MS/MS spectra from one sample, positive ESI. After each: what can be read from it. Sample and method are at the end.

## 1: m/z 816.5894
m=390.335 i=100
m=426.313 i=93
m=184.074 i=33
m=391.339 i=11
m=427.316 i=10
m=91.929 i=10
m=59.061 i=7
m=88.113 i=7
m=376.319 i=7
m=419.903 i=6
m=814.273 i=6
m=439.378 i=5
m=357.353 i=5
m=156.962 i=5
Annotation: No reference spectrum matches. Formula: undetermined. Low-mass fragments fit 88.113 C5H14N+, 59.061 C2H7N2+. Elutes at 6.2 min.

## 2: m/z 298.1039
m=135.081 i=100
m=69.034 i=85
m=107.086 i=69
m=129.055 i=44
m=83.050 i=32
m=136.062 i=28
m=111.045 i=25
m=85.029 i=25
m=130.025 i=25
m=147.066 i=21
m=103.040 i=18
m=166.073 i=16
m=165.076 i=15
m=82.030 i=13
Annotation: Best ion formula, uncertain: C12H16N3O6+. Confidence 0.83. Elutes at 1.7 min.

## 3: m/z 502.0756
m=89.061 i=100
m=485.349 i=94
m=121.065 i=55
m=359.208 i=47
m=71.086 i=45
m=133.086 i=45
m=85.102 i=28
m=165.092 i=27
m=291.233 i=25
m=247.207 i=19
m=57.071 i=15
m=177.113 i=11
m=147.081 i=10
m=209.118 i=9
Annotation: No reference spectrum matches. Formula: undetermined. Low-mass fragments fit 89.061 C4H9O2+, 85.102 C6H13+, 71.086 C5H11+, 57.071 C4H9+. Elutes at 3.5 min.

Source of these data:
Organism: Homo sapiens
Acquired on: Q-Exactive
Preparation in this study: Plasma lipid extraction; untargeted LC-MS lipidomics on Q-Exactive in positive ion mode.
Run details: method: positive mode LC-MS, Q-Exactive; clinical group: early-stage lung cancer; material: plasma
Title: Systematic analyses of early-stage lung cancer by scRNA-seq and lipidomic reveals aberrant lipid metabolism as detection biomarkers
